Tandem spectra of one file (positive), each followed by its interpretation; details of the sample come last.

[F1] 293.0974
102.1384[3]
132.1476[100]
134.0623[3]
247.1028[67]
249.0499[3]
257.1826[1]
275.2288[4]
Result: Tentative composition C10H17N2O8+. This ion alone may not settle the call. Some main peaks are unassigned, so the spectrum may be mixed. Retention 246 s.

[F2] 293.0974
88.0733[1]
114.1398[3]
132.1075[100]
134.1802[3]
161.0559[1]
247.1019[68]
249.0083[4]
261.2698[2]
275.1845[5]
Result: Tentative composition C10H17N2O8+. This ion alone may not settle the call. Some main peaks are unassigned, so the spectrum may be mixed. Retention 253 s.

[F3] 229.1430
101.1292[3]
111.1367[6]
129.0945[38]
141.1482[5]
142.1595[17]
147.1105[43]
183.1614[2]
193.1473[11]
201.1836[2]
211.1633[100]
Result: Tentative composition C12H21O4+. This scan alone may not settle the call. Some main peaks are unassigned, so the spectrum may be mixed. Retention 256 s.

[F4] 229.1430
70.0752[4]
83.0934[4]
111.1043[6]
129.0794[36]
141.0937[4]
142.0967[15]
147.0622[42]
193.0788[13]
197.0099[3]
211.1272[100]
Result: Tentative composition C12H21O4+. This scan alone may not settle the call. Some main peaks are unassigned, so the spectrum may be mixed. Retention 257 s.

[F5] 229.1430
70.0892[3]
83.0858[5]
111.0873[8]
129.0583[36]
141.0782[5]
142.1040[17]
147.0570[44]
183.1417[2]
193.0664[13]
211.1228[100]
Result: Tentative composition C12H21O4+. This scan alone may not settle the call. Some main peaks are unassigned, so the spectrum may be mixed. Retention 258 s.

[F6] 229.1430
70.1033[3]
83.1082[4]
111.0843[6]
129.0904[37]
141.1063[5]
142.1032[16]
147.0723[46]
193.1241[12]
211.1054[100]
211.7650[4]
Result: Tentative composition C12H21O4+. This scan alone may not settle the call. Some main peaks are unassigned, so the spectrum may be mixed. Retention 259 s.

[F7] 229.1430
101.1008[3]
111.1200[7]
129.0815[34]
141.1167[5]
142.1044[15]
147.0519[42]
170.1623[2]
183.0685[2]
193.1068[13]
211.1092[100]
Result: The ion is C12H21O4+. This scan alone may not settle the call. Some main peaks are unassigned, so the spectrum may be mixed. Retention 260 s.

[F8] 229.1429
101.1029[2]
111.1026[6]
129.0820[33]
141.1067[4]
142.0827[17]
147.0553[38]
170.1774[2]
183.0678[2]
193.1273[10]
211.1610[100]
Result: Tentative composition C12H21O4+. This scan alone may not settle the call. Some main peaks are unassigned, so the spectrum may be mixed. Retention 261 s.

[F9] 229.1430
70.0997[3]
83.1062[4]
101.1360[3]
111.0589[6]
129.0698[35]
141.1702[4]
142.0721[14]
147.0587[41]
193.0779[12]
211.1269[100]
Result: Tentative composition C12H21O4+. This scan alone may not settle the call. Some main peaks are unassigned, so the spectrum may be mixed. Retention 262 s.

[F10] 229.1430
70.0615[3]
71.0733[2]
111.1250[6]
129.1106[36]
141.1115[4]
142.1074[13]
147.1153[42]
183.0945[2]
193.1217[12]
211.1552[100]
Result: Tentative composition C12H21O4+. This scan alone may not settle the call. Some main peaks are unassigned, so the spectrum may be mixed. Retention 263 s.

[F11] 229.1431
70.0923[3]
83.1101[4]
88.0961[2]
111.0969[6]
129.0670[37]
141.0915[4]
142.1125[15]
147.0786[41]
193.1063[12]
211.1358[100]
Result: Tentative composition C12H21O4+. This scan alone may not settle the call. Some main peaks are unassigned, so the spectrum may be mixed. Retention 264 s.

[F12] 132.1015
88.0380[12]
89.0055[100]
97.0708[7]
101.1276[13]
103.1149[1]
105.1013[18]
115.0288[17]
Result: Tentative composition C6H14NO2+. This scan alone may not settle the call. Some main peaks are unassigned, so the spectrum may be mixed. Retention 266 s.

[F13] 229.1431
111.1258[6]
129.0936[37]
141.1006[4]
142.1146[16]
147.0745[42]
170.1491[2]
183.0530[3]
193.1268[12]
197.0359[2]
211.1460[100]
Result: Tentative composition C12H21O4+. This scan alone may not settle the call. Some main peaks are unassigned, so the spectrum may be mixed. Retention 266 s.

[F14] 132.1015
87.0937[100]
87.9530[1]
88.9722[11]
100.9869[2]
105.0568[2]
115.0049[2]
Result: Tentative composition C6H14NO2+. Some main peaks are unassigned, so the spectrum may be mixed. Retention 267 s.

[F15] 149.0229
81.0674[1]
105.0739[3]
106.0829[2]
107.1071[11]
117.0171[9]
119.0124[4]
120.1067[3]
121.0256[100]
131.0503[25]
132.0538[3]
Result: Tentative composition C8H5O3+. This scan alone may not settle the call. Retention 267 s.

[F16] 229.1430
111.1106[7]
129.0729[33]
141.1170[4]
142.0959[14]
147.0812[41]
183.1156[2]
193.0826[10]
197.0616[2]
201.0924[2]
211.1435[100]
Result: Tentative composition C12H21O4+. This scan alone may not settle the call. Some main peaks are unassigned, so the spectrum may be mixed. Retention 268 s.

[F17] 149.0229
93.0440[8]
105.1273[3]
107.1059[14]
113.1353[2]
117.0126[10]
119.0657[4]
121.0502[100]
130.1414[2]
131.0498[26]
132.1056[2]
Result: Tentative composition C8H5O3+. This scan alone may not settle the call. Some main peaks are unassigned, so the spectrum may be mixed. Retention 268 s.

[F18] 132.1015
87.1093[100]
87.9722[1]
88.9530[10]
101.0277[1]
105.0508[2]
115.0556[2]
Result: Tentative composition C6H14NO2+. Some main peaks are unassigned, so the spectrum may be mixed. Retention 268 s.

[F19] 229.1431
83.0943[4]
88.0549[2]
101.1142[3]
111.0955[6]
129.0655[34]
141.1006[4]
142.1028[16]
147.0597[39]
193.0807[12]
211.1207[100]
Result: The ion is C12H21O4+. This scan alone may not settle the call. Some main peaks are unassigned, so the spectrum may be mixed. Retention 269 s.

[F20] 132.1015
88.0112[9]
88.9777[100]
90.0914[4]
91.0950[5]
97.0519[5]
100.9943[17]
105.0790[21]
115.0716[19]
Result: Tentative composition C6H14NO2+. Some main peaks are unassigned, so the spectrum may be mixed. Retention 269 s.

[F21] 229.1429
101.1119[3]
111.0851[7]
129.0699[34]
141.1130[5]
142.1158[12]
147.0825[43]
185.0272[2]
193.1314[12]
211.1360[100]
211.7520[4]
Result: Tentative composition C12H21O4+. This scan alone may not settle the call. Retention 270 s.

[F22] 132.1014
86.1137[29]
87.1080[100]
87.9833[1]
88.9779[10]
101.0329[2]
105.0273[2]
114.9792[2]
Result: Tentative composition C6H14NO2+. This scan alone may not settle the call. Some main peaks are unassigned, so the spectrum may be mixed. Retention 270 s.

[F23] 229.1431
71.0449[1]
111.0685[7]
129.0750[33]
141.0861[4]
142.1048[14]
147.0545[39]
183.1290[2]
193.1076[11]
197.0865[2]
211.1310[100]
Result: Tentative composition C12H21O4+. This scan alone may not settle the call. Estimated probability 0.87. Retention 271 s.
Assigned peaks: m/z 211.1310 C12H19O3+

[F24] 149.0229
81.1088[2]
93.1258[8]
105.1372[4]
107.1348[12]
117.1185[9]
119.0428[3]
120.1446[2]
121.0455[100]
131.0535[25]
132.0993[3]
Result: Tentative composition C8H5O3+. This scan alone may not settle the call. Some main peaks are unassigned, so the spectrum may be mixed. Retention 271 s.

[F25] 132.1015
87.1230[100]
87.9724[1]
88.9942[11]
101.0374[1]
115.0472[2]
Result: Tentative composition C6H14NO2+. Some main peaks are unassigned, so the spectrum may be mixed. Retention 271 s.

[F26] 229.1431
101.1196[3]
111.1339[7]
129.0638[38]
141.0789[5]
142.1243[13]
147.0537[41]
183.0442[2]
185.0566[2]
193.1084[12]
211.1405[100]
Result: The ion is C12H21O4+. This scan alone may not settle the call. Some main peaks are unassigned, so the spectrum may be mixed. Retention 272 s.

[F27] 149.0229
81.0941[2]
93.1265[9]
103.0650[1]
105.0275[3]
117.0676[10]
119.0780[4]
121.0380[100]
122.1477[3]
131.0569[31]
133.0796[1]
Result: Tentative composition C8H5O3+. This scan alone may not settle the call. Some main peaks are unassigned, so the spectrum may be mixed. Retention 272 s.

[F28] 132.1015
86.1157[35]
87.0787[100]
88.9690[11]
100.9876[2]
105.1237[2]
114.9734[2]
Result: Tentative composition C6H14NO2+. Some main peaks are unassigned, so the spectrum may be mixed. Retention 272 s.

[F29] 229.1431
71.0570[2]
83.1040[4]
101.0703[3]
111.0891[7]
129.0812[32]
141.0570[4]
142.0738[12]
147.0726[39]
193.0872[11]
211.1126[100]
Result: Tentative composition C12H21O4+. This scan alone may not settle the call. Some main peaks are unassigned, so the spectrum may be mixed. Retention 273 s.

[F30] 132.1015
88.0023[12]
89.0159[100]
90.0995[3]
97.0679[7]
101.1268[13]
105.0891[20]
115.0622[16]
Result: Tentative composition C6H14NO2+. This scan alone may not settle the call. Some main peaks are unassigned, so the spectrum may be mixed. Retention 273 s.

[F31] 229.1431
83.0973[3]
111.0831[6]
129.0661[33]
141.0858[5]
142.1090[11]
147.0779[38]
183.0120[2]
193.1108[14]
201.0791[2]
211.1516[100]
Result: Tentative composition C12H21O4+. This scan alone may not settle the call. Some main peaks are unassigned, so the spectrum may be mixed. Retention 274 s.

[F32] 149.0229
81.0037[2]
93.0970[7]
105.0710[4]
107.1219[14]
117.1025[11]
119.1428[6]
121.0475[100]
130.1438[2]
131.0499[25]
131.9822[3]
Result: Tentative composition C8H5O3+. This scan alone may not settle the call. Some main peaks are unassigned, so the spectrum may be mixed. Retention 274 s.

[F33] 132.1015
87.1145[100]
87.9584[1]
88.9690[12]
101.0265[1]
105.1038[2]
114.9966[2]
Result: Tentative composition C6H14NO2+. Some main peaks are unassigned, so the spectrum may be mixed. Retention 274 s.

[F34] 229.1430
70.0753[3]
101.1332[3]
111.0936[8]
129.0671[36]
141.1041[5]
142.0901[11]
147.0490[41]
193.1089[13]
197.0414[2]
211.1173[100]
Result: Tentative composition C12H21O4+. This scan alone may not settle the call. Some main peaks are unassigned, so the spectrum may be mixed. Retention 275 s.

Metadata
Organism: Homo sapiens
MS platform: LTQ Orbitrap Velos (Thermo Scientific)
Preparation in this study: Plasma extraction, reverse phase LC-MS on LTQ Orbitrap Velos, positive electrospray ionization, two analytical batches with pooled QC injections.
Material: maternal plasma
Study: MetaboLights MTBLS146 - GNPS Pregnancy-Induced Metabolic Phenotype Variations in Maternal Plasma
Keywords: Homo sapiens
